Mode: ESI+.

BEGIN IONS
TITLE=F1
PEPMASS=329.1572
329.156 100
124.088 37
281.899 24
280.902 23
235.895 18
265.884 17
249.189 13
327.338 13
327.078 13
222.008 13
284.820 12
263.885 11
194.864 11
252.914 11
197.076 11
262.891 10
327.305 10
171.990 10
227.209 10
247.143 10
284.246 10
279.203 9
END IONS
Neutral losses: HPO3 to 249.189. Formula: undetermined. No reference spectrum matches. Elutes at 13.3 min.

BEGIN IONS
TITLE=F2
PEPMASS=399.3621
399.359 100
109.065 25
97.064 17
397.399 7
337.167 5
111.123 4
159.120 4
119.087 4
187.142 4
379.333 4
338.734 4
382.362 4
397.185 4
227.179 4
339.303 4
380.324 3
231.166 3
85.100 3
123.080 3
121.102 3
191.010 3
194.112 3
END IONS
C28H47O+; most likely C28H46O as [M+H]+. No structure assigned. Elutes at 13.4 min.

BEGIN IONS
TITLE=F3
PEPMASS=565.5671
565.564 100 C36H73N2O2+ precursor
282.279 83 C18H36NO+
310.311 66 C20H40NO+
311.314 21
562.333 19
299.300 16
281.287 13
284.299 12
283.282 11
327.340 10
309.321 8
291.083 7
129.105 7
264.270 7
562.521 6
300.303 6
343.265 6
305.268 5
562.605 5
563.055 5
562.461 5
254.248 4 C16H32NO+
END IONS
Best ion formula, uncertain: C36H73N2O2+. Elutes at 13.4 min.
Candidates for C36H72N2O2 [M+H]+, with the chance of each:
  N-[2-(hexadecanoylamino)ethyl]octadecanamide, CCCCCCCCCCCCCCCCCC(=O)NCCNC(=O)CCCCCCCCCCCCCCC: 0.20
  N-[4-(hexadecanoylamino)butyl]hexadecanamide, CCCCCCCCCCCCCCCC(=O)NCCCCNC(=O)CCCCCCCCCCCCCCC: 0.10
  none of these: 0.70

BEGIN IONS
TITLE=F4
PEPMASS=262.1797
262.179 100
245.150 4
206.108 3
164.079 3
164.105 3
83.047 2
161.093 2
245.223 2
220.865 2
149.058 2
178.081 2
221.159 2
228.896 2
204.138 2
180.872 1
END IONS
Best ion formula, uncertain: C16H24NO2+. Elutes at 13.4 min.

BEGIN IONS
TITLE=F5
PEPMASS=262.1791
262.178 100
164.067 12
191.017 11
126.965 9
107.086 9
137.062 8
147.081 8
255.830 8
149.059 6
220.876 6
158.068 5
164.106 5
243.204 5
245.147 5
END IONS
Best ion formula, uncertain: C16H24NO2+. A better scan would help confirm this. Elutes at 13.4 min.

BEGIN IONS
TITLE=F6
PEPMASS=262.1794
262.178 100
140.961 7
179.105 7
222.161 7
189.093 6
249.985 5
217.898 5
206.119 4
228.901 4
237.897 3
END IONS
Best ion formula, uncertain: C16H24NO2+. Elutes at 13.5 min.

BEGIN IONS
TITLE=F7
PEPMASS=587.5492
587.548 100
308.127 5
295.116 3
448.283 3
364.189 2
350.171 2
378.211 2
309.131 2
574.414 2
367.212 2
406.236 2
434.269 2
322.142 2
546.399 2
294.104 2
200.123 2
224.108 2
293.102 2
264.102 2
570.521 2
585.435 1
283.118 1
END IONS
The ion is C36H72N2NaO2+. This ion alone may not settle the call. Elutes at 13.5 min.

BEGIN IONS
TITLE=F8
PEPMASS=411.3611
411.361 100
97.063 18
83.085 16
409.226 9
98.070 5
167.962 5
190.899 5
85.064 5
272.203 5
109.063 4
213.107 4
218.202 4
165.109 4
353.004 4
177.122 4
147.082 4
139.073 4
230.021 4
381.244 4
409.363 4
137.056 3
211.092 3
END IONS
Formula: undetermined. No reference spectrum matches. Elutes at 13.5 min.

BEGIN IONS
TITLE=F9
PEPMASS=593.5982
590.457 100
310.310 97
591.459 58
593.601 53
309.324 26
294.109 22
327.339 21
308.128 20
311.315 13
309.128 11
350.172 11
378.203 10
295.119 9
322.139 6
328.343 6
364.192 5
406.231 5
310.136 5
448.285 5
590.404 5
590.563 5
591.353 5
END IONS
C38H77N2O2+; most likely C38H76N2O2 as [M+H]+. No structure assigned. Elutes at 13.5 min.

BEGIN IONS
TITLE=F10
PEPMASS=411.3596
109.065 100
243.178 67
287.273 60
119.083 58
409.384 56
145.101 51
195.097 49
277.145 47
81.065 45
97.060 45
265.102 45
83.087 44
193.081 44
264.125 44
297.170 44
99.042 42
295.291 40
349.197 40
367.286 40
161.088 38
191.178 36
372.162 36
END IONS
Formula: undetermined. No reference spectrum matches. Elutes at 13.5 min.

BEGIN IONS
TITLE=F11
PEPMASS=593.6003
310.309 100 C20H40NO+
593.595 52 C38H77N2O2+ precursor
590.455 32
327.336 20 C20H43N2O+
309.324 19 C20H41N2+
311.312 15
591.464 10
295.114 8
338.340 6 C22H44NO+
312.309 4
309.133 4
328.334 4
356.214 3
591.374 3
294.110 3
308.131 3
323.159 3
282.277 3
323.074 3
END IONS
Best ion formula, uncertain: C38H77N2O2+. Elutes at 13.5 min.
Candidates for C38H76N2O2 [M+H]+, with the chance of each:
  CCCCCCCCCCCCCCCCCC(=O)NCCNC(=O)CCCCCCCCCCCCCCCCC: 0.43
  none of these: 0.57

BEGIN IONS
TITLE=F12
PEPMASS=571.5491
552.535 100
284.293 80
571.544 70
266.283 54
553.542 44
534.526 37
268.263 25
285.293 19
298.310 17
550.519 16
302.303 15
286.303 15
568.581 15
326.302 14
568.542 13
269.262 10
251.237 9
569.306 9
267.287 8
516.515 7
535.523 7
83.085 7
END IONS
Formula: undetermined. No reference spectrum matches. Elutes at 13.5 min.

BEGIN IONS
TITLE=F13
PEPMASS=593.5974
310.309 100 C20H40NO+
593.598 58 C38H77N2O2+ precursor
327.337 28 C20H43N2O+
311.310 19
309.325 18 C20H41N2+
590.464 7
328.338 6
590.563 6
591.460 5
590.419 4
323.161 4
310.026 3
182.071 3
END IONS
[M+H]+ of C38H76N2O2; probably CCCCCCCCCCCCCCCCCC(=O)NCCNC(=O)CCCCCCCCCCCCCCCCC or a near isomer. Likely class: Fatty Acyls. Elutes at 13.5 min.
Candidates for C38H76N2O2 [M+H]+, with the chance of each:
  CCCCCCCCCCCCCCCCCC(=O)NCCNC(=O)CCCCCCCCCCCCCCCCC: 0.72
  none of these: 0.28

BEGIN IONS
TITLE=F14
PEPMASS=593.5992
310.309 100 C20H40NO+
593.595 44 C38H77N2O2+ precursor
327.338 29 C20H43N2O+
311.317 16
309.322 10
328.339 7
312.323 6
591.383 4
590.568 4
310.257 4
268.297 3
80.947 3
283.032 3
END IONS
C38H77N2O2+; most likely C38H76N2O2 as [M+H]+. No structure assigned. A better scan would help confirm this. Elutes at 13.6 min.
Candidates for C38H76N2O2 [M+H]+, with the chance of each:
  CCCCCCCCCCCCCCCCCC(=O)NCCNC(=O)CCCCCCCCCCCCCCCCC: 0.35
  CC(C)CCCCCCCCCCCCCCC(=O)NCCNC(=O)CCCCCCCCCCCCCCC(C)C: 0.07
  none of these: 0.58

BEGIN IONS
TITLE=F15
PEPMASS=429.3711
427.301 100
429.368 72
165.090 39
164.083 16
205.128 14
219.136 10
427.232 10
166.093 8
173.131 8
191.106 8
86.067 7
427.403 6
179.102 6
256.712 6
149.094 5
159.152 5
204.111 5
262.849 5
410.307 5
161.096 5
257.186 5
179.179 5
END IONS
The ion is C29H49O2+. A better scan would help confirm this. Elutes at 13.6 min.

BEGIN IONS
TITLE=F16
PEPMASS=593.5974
310.308 100 C20H40NO+
593.599 56 C38H77N2O2+ precursor
327.338 33 C20H43N2O+
309.330 15
311.315 14
328.338 7
590.457 6
591.366 4
425.216 3
511.285 3
576.466 3
END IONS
C38H77N2O2+; most likely C38H76N2O2 as [M+H]+. No structure assigned. A better scan would help confirm this. Elutes at 13.6 min.
Candidates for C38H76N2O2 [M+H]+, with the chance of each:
  CCCCCCCCCCCCCCCCCC(=O)NCCNC(=O)CCCCCCCCCCCCCCCCC: 0.35
  CC(C)CCCCCCCCCCCCCCC(=O)NCCNC(=O)CCCCCCCCCCCCCCC(C)C: 0.07
  none of these: 0.58

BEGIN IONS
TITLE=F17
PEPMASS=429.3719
429.372 100 C29H49O2+ precursor
165.090 87 C10H13O2+
427.299 32
164.082 17 C10H12O2+•
205.121 13 C13H17O2+
219.136 13 C14H19O2+
163.108 12
166.099 11 C10H14O2+•
149.095 10 C10H13O+
191.105 7 C12H15O2+
192.109 7
261.188 7
179.104 5
275.198 4 C18H27O2+
121.069 4
137.056 4
332.041 4
159.074 4
263.161 4
409.307 4
119.080 3
120.088 3
END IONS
C29H49O2+; most likely C29H48O2 as [M+H]+. No structure assigned. Elutes at 13.6 min.
Candidates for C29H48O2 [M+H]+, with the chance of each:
  Cc1c(C)c2c(c(C)c1O)CCC(C)(C=CCC(C)CCCC(C)CCCC(C)C)O2: 0.25
  Cc1c(C)c2c(c(C)c1O)CCC(C)(CCCC(C)CCCC(C)CCC1CC1C)O2: 0.04
  C=C(C)C(CCC(C)CCCC(C)C)CCC1(C)CCc2c(C)c(O)c(C)c(C)c2O1: 0.03
  none of these: 0.68

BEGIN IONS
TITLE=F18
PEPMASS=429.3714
429.371 100 C29H49O2+ precursor
165.089 58 C10H13O2+
427.304 24
205.119 8
177.090 7 C11H13O2+
164.082 6
191.105 5 C12H15O2+
163.111 5 C11H15O+
219.138 4 C14H19O2+
275.195 4
427.262 4
187.116 3
411.368 3
121.102 3
166.094 3
427.224 2
137.097 2
149.098 2
162.065 2
205.157 2
234.178 2
192.109 2
END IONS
The ion is C29H49O2+. A better scan would help confirm this. Elutes at 13.6 min.
Candidates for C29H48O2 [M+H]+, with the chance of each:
  C=C(C)CCCC(C)CCCC(C)CCCC1(C)CCc2c(C)c(O)c(C)c(C)c2O1: 0.30
  C=C(C)C(CCC(C)CCCC(C)C)CCC1(C)CCc2c(C)c(O)c(C)c(C)c2O1: 0.03
  none of these: 0.67

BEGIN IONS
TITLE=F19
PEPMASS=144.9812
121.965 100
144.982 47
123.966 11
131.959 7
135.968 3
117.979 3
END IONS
Likely inorganic or metal-containing ion. Elutes at 13.7 min.

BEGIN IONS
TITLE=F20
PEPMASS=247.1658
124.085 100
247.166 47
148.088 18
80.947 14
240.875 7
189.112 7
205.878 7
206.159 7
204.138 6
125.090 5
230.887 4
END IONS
Best ion formula, uncertain: C12H19N6+. A better scan would help confirm this. Much of the strong signal is not assigned to this ion. Elutes at 13.8 min.

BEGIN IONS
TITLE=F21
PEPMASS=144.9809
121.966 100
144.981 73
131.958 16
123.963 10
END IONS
Likely inorganic or metal-containing ion. Elutes at 13.8 min.

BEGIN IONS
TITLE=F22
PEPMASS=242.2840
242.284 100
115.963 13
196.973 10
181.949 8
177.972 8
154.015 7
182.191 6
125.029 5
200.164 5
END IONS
The ion is C16H36N+. Elutes at 13.8 min.

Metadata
MS platform: maXis
Run type: pooled QC
Study: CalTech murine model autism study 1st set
